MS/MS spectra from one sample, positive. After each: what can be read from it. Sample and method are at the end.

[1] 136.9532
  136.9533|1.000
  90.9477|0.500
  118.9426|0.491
Reads as iron adduct ion (FeCH5O4+). A better scan would help confirm this. (p = 0.93).

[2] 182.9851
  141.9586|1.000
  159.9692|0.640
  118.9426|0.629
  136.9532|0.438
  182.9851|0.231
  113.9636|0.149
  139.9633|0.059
Reads as inorganic or metal-containing ion. (p = 0.65).

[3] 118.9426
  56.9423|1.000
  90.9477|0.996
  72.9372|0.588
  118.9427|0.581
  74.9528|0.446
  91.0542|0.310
Reads as inorganic or metal-containing ion. (p = 0.80).

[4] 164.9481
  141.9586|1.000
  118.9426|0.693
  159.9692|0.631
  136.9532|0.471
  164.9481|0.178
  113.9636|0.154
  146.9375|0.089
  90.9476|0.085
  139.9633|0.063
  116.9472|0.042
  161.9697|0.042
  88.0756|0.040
Reads as inorganic or metal-containing ion. (p = 0.80).

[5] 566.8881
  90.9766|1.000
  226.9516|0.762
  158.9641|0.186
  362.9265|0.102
Reads as inorganic or metal-containing ion. (p = 0.80).

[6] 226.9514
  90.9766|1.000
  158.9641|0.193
Reads as salt cluster ion (C3HO4F3Na3+). (p = 0.97).

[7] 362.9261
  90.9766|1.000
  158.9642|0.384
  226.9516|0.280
Reads as inorganic or metal-containing ion. (p = 0.80).

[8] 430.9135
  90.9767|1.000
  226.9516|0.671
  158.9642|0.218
Reads as inorganic or metal-containing ion. (p = 0.80).

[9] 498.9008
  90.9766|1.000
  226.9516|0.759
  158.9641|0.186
Reads as salt cluster ion (C7H3O10F6Na6+). (p = 0.96).

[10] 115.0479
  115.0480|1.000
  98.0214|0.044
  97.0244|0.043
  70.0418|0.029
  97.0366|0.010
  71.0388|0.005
Losses from the precursor: NH3 to 98.0214, H2O to 97.0366.

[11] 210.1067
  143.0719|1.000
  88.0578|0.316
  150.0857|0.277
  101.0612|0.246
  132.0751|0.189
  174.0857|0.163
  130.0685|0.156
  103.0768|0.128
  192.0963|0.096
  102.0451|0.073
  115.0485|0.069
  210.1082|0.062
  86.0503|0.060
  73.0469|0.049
Losses from the precursor: 2 H2O to 174.0857, C2H4O2 to 150.0857.

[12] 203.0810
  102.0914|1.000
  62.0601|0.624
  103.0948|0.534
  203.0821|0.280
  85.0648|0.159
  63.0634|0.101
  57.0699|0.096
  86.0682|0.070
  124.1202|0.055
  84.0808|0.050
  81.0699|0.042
Low-mass fragments fit 85.0648 C5H9O+, 84.0808 C5H10N+, 62.0601 C2H8NO+, 57.0699 C4H9+.

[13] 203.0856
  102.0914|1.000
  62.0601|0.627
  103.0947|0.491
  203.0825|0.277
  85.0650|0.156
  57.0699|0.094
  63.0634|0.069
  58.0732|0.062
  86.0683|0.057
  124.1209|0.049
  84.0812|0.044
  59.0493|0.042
Low-mass fragments fit 102.0914 C5H12NO+, 85.0650 C5H9O+, 62.0601 C2H8NO+, 57.0699 C4H9+.

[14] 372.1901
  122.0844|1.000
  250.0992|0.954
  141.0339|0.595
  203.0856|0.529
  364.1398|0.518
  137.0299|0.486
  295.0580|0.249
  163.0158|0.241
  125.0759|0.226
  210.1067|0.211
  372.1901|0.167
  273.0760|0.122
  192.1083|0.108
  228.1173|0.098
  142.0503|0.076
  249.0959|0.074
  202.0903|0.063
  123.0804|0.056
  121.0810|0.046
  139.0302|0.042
Low-mass fragments fit 142.0503 C6H8NO3+, 123.0804 C8H11O+.

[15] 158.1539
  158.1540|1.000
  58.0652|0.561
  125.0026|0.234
C9H20NO+; most likely C9H19NO as [M+H]+. No structure assigned. A better scan would help confirm this. (p = 0.79).
Candidates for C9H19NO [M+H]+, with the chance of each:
2,2,6,6-Tetramethyl-4-piperidinol, CC1(C)CC(O)CC(C)(C)N1, p=24%
1-(2,5-dimethylpyrrolidin-1-yl)propan-2-ol, CC(O)CN1C(C)CCC1C, p=3%
not listed, p=73%
Peaks:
158.1540 precursor
58.0652 C3H8N+ (C6H12O lost)

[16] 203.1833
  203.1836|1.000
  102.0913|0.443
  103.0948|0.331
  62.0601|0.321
The ion is C11H24NO2+. What was isolated is the M+1 isotope of that ion. (p = 0.98).
